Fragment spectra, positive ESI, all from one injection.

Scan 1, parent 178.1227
58.0656:244[C3H8N+] 67.0545:86[C5H7+] 88.0215:80 91.0543:150[C7H7+ loss of C4H9NO] 119.0491:479[C8H7O+ loss of C3H9N] 133.0644:138[C9H9O+ loss of C2H7N] 142.0775:164[C11H10+•] 160.0390:307 161.0589:58 178.1224:999[C11H16NO+ precursor]
Assignment: C11H16NO+; most likely C11H15NO as [M+H]+. No structure assigned. Estimated probability 0.89. Retention 2.0 min.

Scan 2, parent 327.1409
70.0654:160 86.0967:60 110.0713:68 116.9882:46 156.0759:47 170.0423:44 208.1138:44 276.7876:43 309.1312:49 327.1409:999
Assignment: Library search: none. Tentative formulas, best first: C12H19N6O5+ (score 0.19, explains 60%). Losses from the precursor: H2O to 309.1312. By mass alone: 110.0713 C5H8N3+, 86.0967 C5H12N+, 70.0654 C4H8N+. Commonly read as 110.0713 (histidine immonium), 86.0967 (leucine or isoleucine immonium), 70.0654 (proline immonium), though other structures fit. Retention 2.0 min.

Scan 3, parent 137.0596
67.0544:43[C5H7+ loss of C3H2O2] 78.9498:43 81.0698:96[C6H9+ loss of C2O2] 91.0542:771[C7H7+ loss of CH2O2] 96.0443:81 109.0646:113[C7H9O+ loss of CO] 114.9709:249 119.0490:561[C8H7O+ loss of H2O] 122.0359:38 137.0596:999[C8H9O2+ precursor]
Assignment: [M+H]+ of C8H8O2; best candidate, uncertain: Phenylacetic acid, O=C(O)Cc1ccccc1. Estimated probability 0.61. Retention 2.0 min.
Candidates for C8H8O2 [M+H]+, with the chance of each: Phenylacetic acid, O=C(O)Cc1ccccc1: 0.61; 2'-Hydroxyacetophenone, CC(=O)c1ccccc1O: 0.03; other: 0.36

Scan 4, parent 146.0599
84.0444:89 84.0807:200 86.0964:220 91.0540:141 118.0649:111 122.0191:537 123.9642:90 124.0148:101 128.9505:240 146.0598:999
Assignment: Ion formula C9H8NO+; adduct and structure open. A better scan would help confirm this. Some main peaks are unassigned, so the spectrum may be mixed. Retention 2.1 min.

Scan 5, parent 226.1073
70.0654:84[C4H8N+] 81.0697:70[C6H9+] 83.0496:82[C5H7O+] 84.0808:97[C5H10N+] 86.0966:151[C5H12N+] 101.0593:85[C5H9O2+] 110.0711:102 112.0393:167[C5H6NO2+] 126.0548:497[C6H8NO2+] 226.1063:999[C11H16NO4+ precursor]
Assignment: Ion formula probably C11H16NO4+. A better scan would help confirm this. Estimated probability 0.75. Retention 2.1 min.

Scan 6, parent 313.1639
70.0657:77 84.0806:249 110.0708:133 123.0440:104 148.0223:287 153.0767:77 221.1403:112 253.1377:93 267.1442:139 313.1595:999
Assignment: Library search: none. No formula scored well. By mass alone: 123.0440 C7H7O2+, 110.0708 C5H8N3+, 84.0806 C5H10N+, 70.0657 C4H8N+. Commonly read as 110.0708 (histidine immonium), 84.0806 (lysine or pipecolate immonium), 70.0657 (proline immonium), though other structures fit. Retention 2.1 min.

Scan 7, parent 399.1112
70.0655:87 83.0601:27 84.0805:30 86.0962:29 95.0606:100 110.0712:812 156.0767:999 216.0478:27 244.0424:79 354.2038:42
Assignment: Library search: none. Tentative formulas, best first: C19H19N4O4S+ (score 0.69, explains 82%). Top candidate: [M+H]+ of C19H18N4O4S. If C19H19N4O4S+: main product ions: 244.0424 C13H10NO2S+, 156.0767 C6H10N3O2+, 110.0712 C5H8N3+, 95.0606 C5H7N2+, 70.0655 C4H8N+. Retention 2.1 min.

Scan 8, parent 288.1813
60.0811:129[C3H10N+] 100.0755:132[C5H10NO+] 101.0596:162[C5H9O2+] 112.0755:514[C6H10NO+] 140.0704:341[C7H10NO2+] 206.1538:227[C13H20NO+ loss of CH6O4] 229.0970:272 234.1484:184[C14H20NO2+ loss of 3 H2O] 252.1588:185[C14H22NO3+ loss of 2 H2O] 288.1797:999[C14H26NO5+ precursor]
Assignment: Ion formula probably C14H26NO5+. A better scan would help confirm this. Estimated probability 0.73. Retention 2.1 min.

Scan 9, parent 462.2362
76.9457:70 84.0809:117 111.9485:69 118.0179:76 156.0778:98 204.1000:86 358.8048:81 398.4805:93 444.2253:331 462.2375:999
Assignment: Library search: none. No formula scored well. Losses from the precursor: H2O to 444.2253. By mass alone: 84.0809 C5H10N+. Commonly read as 84.0809 (lysine or pipecolate immonium), though other structures fit. Retention 2.1 min.

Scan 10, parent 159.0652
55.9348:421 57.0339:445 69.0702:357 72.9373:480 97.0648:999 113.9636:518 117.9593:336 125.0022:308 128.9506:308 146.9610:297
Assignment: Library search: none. No formula scored well. By mass alone: 97.0648 C6H9O+, 69.0702 C5H9+, 57.0339 C3H5O+. Retention 2.1 min.

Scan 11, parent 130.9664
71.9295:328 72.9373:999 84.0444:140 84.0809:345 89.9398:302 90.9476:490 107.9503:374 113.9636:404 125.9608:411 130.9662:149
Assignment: Reads as inorganic or metal-containing ion. Estimated probability 0.80. Retention 2.1 min.

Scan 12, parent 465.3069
70.0653:49[C4H8N+] 100.0756:999[C5H10NO+] 112.0758:47[C6H10NO+] 129.1023:31 130.0861:357[C6H12NO2+] 171.1497:333[C9H19N2O+] 201.1594:128[C10H21N2O2+] 220.1313:40 402.1476:35 465.3062:850[C24H41N4O5+ precursor]
Assignment: C24H41N4O5+; most likely C24H40N4O5 as [M+H]+. No structure assigned. A better scan would help confirm this. Estimated probability 0.71. Retention 2.1 min.

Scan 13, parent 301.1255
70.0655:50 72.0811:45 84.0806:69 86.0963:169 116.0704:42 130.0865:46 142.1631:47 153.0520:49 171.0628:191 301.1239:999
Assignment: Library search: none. No formula scored well. By mass alone: 130.0865 C6H12NO2+, 116.0704 C5H10NO2+, 86.0963 C5H12N+, 84.0806 C5H10N+, 72.0811 C4H10N+, 70.0655 C4H8N+. Commonly read as 86.0963 (leucine or isoleucine immonium), 84.0806 (lysine or pipecolate immonium), 70.0655 (proline immonium), though other structures fit. Retention 2.1 min.

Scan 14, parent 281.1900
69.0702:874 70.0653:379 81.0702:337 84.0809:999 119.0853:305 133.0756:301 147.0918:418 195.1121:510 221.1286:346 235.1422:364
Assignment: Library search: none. No formula scored well. By mass alone: 119.0853 C9H11+, 81.0702 C6H9+, 70.0653 C4H8N+, 69.0702 C5H9+. Commonly read as 70.0653 (proline immonium), though other structures fit. Retention 2.1 min.

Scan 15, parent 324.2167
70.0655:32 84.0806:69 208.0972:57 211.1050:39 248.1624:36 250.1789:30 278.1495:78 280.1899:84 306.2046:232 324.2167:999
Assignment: Ion formula C18H30NO4+; adduct and structure open. Retention 2.1 min.

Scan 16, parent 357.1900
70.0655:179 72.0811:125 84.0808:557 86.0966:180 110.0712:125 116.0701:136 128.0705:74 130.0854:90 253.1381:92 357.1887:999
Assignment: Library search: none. No formula scored well. By mass alone: 128.0705 C6H10NO2+, 116.0701 C5H10NO2+, 110.0712 C5H8N3+, 86.0966 C5H12N+, 84.0808 C5H10N+, 72.0811 C4H10N+, 70.0655 C4H8N+. Commonly read as 110.0712 (histidine immonium), 86.0966 (leucine or isoleucine immonium), 84.0808 (lysine or pipecolate immonium), though other structures fit. Retention 2.1 min.

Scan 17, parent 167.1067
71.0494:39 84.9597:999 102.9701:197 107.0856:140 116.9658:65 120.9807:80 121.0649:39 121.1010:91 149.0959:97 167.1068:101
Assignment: Ion formula C10H15O2+; adduct and structure open. A better scan would help confirm this. Some main peaks are unassigned, so the spectrum may be mixed. Retention 2.2 min.

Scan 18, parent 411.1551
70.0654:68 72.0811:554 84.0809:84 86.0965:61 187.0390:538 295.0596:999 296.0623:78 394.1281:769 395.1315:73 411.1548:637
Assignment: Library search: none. Tentative formulas, best first: C22H23N2O6+ (score 0.80, explains 72%); C20H25ClN4NaO2+ (score 0.13, explains 79%). If C22H23N2O6+: peaks explained: 394.1281 C22H20NO6+, 295.0596 C17H11O5+, 187.0390 C11H7O3+, 86.0965 C5H12N+, 84.0809 C5H10N+, 72.0811 C4H10N+, 70.0654 C4H8N+. Losses from the precursor: NH3 to 394.1281. Retention 2.2 min.

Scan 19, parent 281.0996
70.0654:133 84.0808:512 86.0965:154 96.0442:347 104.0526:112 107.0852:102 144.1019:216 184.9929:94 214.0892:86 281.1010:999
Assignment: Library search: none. No formula scored well. By mass alone: 144.1019 C7H14NO2+, 107.0852 C8H11+, 96.0442 C5H6NO+, 86.0965 C5H12N+, 84.0808 C5H10N+, 70.0654 C4H8N+. Commonly read as 86.0965 (leucine or isoleucine immonium), 84.0808 (lysine or pipecolate immonium), 70.0654 (proline immonium), though other structures fit. Retention 2.2 min.

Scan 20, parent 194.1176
58.0655:167[C3H8N+] 107.0490:51[C7H7O+ loss of C4H9NO] 135.0438:594[C8H7O2+ loss of C3H9N] 136.0466:29 148.0759:14 150.1276:62[C10H16N+ loss of CO2] 166.0863:17 194.1173:999[C11H16NO2+ precursor]
Assignment: Tentatively (4-carboxyphenyl)methyl-trimethylazanium, C[N+](C)(C)Cc1ccc(C(=O)O)cc1 or a related isomer (C11H16NO2, [M]+). Estimated probability 0.52. Retention 2.2 min.
Candidates for C11H16NO2 [M]+, with the chance of each: (4-carboxyphenyl)methyl-trimethylazanium, C[N+](C)(C)Cc1ccc(C(=O)O)cc1: 0.49; (3-carboxyphenyl)methyl-trimethylazanium, C[N+](C)(C)Cc1cccc(C(=O)O)c1: 0.06; other: 0.45

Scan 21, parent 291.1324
57.0824:58 72.0815:88[C4H10N+] 84.0810:160[C5H10N+] 99.8768:85 194.0789:569[C8H13NNaO3+ loss of C5H7NO] 231.0291:94 289.2381:76 291.1327:999[C13H20N2NaO4+ precursor]
Assignment: Ion formula probably C13H20N2NaO4+. Estimated probability 0.72. Retention 2.2 min.
Candidates for C13H20N2O4 [M+Na]+, with the chance of each: CC(=O)N1CCCC(C(=O)N2CCCC2C(=O)O)C1: 0.21; CC(=O)N1CCC(C(=O)N2CCCC2C(=O)O)CC1: 0.06; other: 0.73

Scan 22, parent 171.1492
72.0446:559[C3H6NO+ loss of C6H13N] 72.0809:210[C4H10N+ loss of C5H9NO] 83.0854:181[C6H11+ loss of C3H8N2O] 86.0967:131[C5H12N+ loss of C4H7NO] 89.0708:866[C3H9N2O+ loss of C6H10] 89.9398:137 125.9610:163 130.9662:326 148.9768:649 171.1491:999[C9H19N2O+ precursor]
Assignment: [M+H]+ of C9H18N2O; best candidate, uncertain: 3-Cyclohexyl-1,1-dimethylurea, CN(C)C(=O)NC1CCCCC1. Estimated probability 0.58. Retention 2.2 min.
Candidates for C9H18N2O [M+H]+, with the chance of each: 3-Cyclohexyl-1,1-dimethylurea, CN(C)C(=O)NC1CCCCC1: 0.58; other: 0.42

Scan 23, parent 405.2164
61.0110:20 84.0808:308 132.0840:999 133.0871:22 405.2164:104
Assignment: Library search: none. Tentative formulas, best first: C17H33N4O5S+ (score 0.20, explains 93%). By mass alone: 84.0808 C5H10N+. Commonly read as 84.0808 (lysine or pipecolate immonium), though other structures fit. Retention 2.2 min.

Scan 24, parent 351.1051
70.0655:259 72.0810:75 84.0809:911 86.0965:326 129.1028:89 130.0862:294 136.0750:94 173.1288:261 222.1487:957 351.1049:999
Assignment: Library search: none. No formula scored well. By mass alone: 173.1288 C8H17N2O2+, 130.0862 C6H12NO2+, 129.1028 C6H13N2O+, 86.0965 C5H12N+, 84.0809 C5H10N+, 72.0810 C4H10N+, 70.0655 C4H8N+. Commonly read as 86.0965 (leucine or isoleucine immonium), 84.0809 (lysine or pipecolate immonium), 70.0655 (proline immonium), though other structures fit. Retention 2.2 min.

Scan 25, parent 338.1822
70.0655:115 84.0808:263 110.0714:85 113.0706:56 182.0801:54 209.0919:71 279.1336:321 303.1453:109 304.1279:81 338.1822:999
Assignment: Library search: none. Tentative formulas, best first: C15H24N5O4+ (score 0.32, explains 82%). Losses from the precursor: H2O + NH3 to 303.1453. By mass alone: 113.0706 C5H9N2O+, 110.0714 C5H8N3+, 84.0808 C5H10N+, 70.0655 C4H8N+. Commonly read as 110.0714 (histidine immonium), 84.0808 (lysine or pipecolate immonium), 70.0655 (proline immonium), though other structures fit. Retention 2.2 min.

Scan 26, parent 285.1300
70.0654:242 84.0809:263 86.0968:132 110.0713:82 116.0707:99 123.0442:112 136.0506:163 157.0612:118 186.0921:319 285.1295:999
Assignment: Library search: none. No formula scored well. By mass alone: 116.0707 C5H10NO2+, 110.0713 C5H8N3+, 84.0809 C5H10N+, 70.0654 C4H8N+. Commonly read as 110.0713 (histidine immonium), 84.0809 (lysine or pipecolate immonium), 70.0654 (proline immonium), though other structures fit. Retention 2.2 min.

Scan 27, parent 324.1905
70.0656:286[C4H8N+] 84.0813:346[C5H10N+] 86.0967:144[C5H12N+] 104.0530:154 110.0713:247[C5H8N3+] 224.0892:116[C9H15NNaO4+] 225.1220:254 236.1761:290[C13H22N3O+ loss of CH5NaO3] 306.1733:116 324.1886:999[C14H27N3NaO4+ precursor]
Assignment: Ion formula probably C14H27N3NaO4+. A better scan would help confirm this. Estimated probability 0.68. Retention 2.2 min.

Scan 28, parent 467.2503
84.0808:106[C5H10N+] 86.0965:46[C5H12N+] 110.0709:46[C5H8N3+] 155.1176:144[C8H15N2O+] 191.1164:34 201.1231:109[C9H17N2O3+] 318.2168:63[C18H28N3O2+] 362.2079:144[C19H28N3O4+] 430.4845:34 467.2500:999[C22H35N4O7+ precursor]
Assignment: Ion formula probably C22H35N4O7+. A better scan would help confirm this. Estimated probability 0.74. Retention 2.2 min.

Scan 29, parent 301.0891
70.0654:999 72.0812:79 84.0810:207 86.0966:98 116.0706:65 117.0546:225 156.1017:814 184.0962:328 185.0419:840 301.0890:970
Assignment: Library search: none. No formula scored well. By mass alone: 117.0546 C5H9O3+, 116.0706 C5H10NO2+, 86.0966 C5H12N+, 84.0810 C5H10N+, 72.0812 C4H10N+, 70.0654 C4H8N+. Commonly read as 84.0810 (lysine or pipecolate immonium), 70.0654 (proline immonium), though other structures fit. Retention 2.2 min.

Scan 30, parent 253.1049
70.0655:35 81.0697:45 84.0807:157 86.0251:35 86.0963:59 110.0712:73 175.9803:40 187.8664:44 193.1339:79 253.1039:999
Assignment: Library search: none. No formula scored well. By mass alone: 110.0712 C5H8N3+, 86.0963 C5H12N+, 84.0807 C5H10N+, 81.0697 C6H9+, 70.0655 C4H8N+. Commonly read as 110.0712 (histidine immonium), 86.0963 (leucine or isoleucine immonium), 84.0807 (lysine or pipecolate immonium), though other structures fit. Retention 2.2 min.

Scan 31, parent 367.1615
70.0653:39 84.0809:142[C5H10N+] 86.0964:51[C5H12N+] 130.0863:49[C6H12NO2+] 147.0914:254[C9H11N2+] 172.0969:43[C8H14NO3+] 238.1439:66[C13H20NO3+] 281.1489:999[C14H21N2O4+ loss of C2H2N2O2] 282.1522:47 350.1346:276[C16H20N3O6+ loss of NH3]
Assignment: Ion formula probably C16H23N4O6+. A better scan would help confirm this. Estimated probability 0.76. Retention 2.3 min.

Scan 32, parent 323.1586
60.0559:46 70.0654:125[C4H8N+] 72.0810:106[C4H10N+] 84.0808:164[C5H10N+] 86.0964:105[C5H12N+] 110.0716:48 164.0699:54[C9H10NO2+] 207.0655:66[C11H11O4+] 224.0894:470[C9H15NNaO4+ loss of C5H9NO] 323.1579:999[C14H24N2NaO5+ precursor]
Assignment: Ion formula probably C14H24N2NaO5+. Estimated probability 0.67. Retention 2.3 min.

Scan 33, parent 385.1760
70.0654:165[C4H8N+] 72.0810:61[C4H10N+] 84.0807:121[C5H10N+] 86.0964:53[C5H12N+] 110.0713:110 129.1020:61[C6H13N2O+] 285.1226:48[C16H17N2O3+] 324.1473:205[C19H20N2O3+•] 338.2069:155 385.1765:999[C21H25N2O5+ precursor]
Assignment: Ion formula probably C21H25N2O5+. A better scan would help confirm this. Estimated probability 0.68. Retention 2.3 min.

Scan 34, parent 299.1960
70.0652:61[C4H8N+] 84.0807:71[C5H10N+] 86.0965:35[C5H12N+] 130.0858:24[C6H12NO2+] 138.0912:187[C8H12NO+] 183.1125:73[C9H15N2O2+] 194.1537:597[C12H20NO+] 195.1574:26 240.1825:71 299.1956:999[C15H27N2O4+ precursor]
Assignment: Ion formula probably C15H27N2O4+. Estimated probability 0.89. Retention 2.3 min.

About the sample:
Species: Mus musculus
Mass spectrometer: Q Exactive
Latitude and longitude as deposited: 42.06 N, 87.67 W
Strain: C57BL/6N
Method: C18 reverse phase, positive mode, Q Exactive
Sleep: ad libitum
Extract: methanol-water (1:1)
Treatment: MV
Time: surgery
Material: stool
Project: ONR Primary - Stool
